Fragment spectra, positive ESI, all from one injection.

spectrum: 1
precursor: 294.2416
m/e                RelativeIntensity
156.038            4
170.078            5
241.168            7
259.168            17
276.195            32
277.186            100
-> Ion formula C18H32NO2+; adduct and structure open. A better scan would help confirm this. Some main peaks are unassigned, so the spectrum may be mixed. Observed at 6.2 min.

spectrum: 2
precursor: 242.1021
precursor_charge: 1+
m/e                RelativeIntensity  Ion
173.079            6
174.216            3
209.958            4
211.068            14
222.072            23
224.067            100                C11H12O5+•
225.150            18
-> Ion formula probably C11H16NO5+. A better scan would help confirm this. Confidence 0.76. Observed at 6.5 min.

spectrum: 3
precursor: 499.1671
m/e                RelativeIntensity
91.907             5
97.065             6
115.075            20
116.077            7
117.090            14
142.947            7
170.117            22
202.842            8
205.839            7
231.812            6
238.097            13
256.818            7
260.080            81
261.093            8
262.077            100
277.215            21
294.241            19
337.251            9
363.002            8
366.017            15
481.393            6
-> Low-mass fragments fit 115.075 C6H11O2+, 97.065 C6H9O+. Observed at 6.6 min.

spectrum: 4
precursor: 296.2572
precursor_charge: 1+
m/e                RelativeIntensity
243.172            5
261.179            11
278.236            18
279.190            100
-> Ion formula C18H34NO2+; adduct and structure open. A better scan would help confirm this. Some main peaks are unassigned, so the spectrum may be mixed. Observed at 6.2 min.

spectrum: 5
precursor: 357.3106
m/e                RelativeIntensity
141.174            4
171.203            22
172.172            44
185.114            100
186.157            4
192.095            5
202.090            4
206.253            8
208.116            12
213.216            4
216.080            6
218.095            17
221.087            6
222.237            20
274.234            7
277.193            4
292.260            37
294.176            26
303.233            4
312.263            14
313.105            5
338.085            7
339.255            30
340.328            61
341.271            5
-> Ion formula probably C20H41N2O3+. A better scan would help confirm this. Some main peaks are unassigned, so the spectrum may be mixed. Observed at 6.3 min.

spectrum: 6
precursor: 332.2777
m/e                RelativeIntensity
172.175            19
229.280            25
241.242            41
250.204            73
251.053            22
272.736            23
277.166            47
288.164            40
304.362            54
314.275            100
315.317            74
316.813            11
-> Ion formula probably C18H38NO4+. Another ion of the same compound would help confirm this. Observed at 6.7 min.

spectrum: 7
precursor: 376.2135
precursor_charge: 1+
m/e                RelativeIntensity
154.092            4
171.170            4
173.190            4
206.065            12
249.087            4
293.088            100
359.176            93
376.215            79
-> Ion formula probably C21H31ClN3O+. A better scan would help confirm this. Observed at 5.8 min.

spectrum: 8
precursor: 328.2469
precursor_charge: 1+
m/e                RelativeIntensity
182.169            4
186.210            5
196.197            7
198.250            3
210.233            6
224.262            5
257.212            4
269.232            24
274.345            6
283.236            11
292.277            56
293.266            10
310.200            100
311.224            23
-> Ion formula probably C18H34NO4+. A better scan would help confirm this. Some main peaks are unassigned, so the spectrum may be mixed. Observed at 5.8 min.

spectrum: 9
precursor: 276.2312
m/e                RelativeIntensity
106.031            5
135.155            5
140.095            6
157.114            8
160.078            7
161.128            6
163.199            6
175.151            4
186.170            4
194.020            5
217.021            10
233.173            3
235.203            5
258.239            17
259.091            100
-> Ion formula C18H30NO+; adduct and structure open. A better scan would help confirm this. Some main peaks are unassigned, so the spectrum may be mixed. Observed at 6.0 min.

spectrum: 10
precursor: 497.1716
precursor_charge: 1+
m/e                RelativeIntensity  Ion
99.026             10
122.994            5
135.823            3
142.119            5
154.121            5                  C9H16NO+
170.117            18                 C9H16NO2+
171.149            7                  C9H19N2O+
207.878            4
211.018            35
222.085            9
225.026            4
231.078            14                 C15H12NaO+
235.086            5
260.081            100                C13H16ClNNaO+
275.198            9                  C16H28NaO2+
277.213            6
290.215            7
292.227            11                 C18H30NO2+
294.238            5
297.017            4
307.238            13
441.091            5
467.760            4
478.360            5
479.370            6
-> Likely Ketamine, CNC1(c2ccccc2Cl)CCCCC1=O (C13H16ClNO, [2M+Na]+). Class: Benzene and substituted derivatives. Another ion of the same compound would help confirm this. Confidence 0.78. Observed at 6.4 min.

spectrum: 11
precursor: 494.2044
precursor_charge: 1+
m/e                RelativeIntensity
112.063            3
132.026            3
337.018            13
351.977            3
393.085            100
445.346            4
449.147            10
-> Candidate ion formulas, none certain: C30H28N3O4+ 0.17. Observed at 6.2 min.

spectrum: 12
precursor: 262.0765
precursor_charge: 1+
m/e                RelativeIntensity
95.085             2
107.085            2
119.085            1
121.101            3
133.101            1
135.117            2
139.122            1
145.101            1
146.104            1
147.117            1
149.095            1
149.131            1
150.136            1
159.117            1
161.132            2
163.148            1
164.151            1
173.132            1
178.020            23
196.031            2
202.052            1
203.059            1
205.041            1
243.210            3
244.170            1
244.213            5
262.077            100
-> Unassigned. Observed at 6.7 min.

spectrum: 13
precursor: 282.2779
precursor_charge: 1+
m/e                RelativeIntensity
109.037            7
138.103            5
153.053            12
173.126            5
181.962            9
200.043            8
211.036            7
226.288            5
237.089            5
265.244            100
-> Ion formula probably C18H36NO+. Some main peaks are unassigned, so the spectrum may be mixed. Observed at 6.8 min.

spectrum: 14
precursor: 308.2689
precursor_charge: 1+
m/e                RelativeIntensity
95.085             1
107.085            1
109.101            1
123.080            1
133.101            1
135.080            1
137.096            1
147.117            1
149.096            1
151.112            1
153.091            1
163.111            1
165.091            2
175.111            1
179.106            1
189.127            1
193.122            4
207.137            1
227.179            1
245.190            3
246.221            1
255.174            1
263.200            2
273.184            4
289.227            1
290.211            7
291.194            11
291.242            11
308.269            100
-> Losses from the precursor: NH3 to 291.242. Low-mass fragments fit 163.111 C11H15O+, 151.112 C10H15O+, 149.096 C10H13O+, 147.117 C11H15+, 137.096 C9H13O+, 135.080 C9H11O+, 123.080 C8H11O+, 109.101 C8H13+, 107.085 C8H11+, 95.085 C7H11+. Observed at 6.2 min.

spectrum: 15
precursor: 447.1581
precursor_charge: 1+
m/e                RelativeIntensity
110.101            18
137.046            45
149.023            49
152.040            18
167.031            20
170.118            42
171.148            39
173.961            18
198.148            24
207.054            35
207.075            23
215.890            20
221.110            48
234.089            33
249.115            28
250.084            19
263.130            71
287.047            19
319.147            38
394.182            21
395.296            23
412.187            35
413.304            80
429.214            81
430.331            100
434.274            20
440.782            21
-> Ion formula probably C24H29Cl2N2O2+. Another ion of the same compound would help confirm this. Observed at 5.9 min.

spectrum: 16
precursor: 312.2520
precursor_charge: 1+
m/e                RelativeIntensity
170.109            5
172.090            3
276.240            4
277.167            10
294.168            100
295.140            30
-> Ion formula C18H34NO3+; adduct and structure open. A better scan would help confirm this. Some main peaks are unassigned, so the spectrum may be mixed. Observed at 6.5 min.

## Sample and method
Organism: Mus musculus
MS platform: LTQ Orbitrap Velos
Method: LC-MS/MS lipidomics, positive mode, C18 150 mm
Strain: C57BL/6J
Extract: MPLEx chloroform/methanol, lipid phase
Material: brain cortex
Treatment: wild-type West Nile virus
Time: 6 days
Project: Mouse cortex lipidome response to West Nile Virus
Tags: omics, lipidomics, WNV
Repository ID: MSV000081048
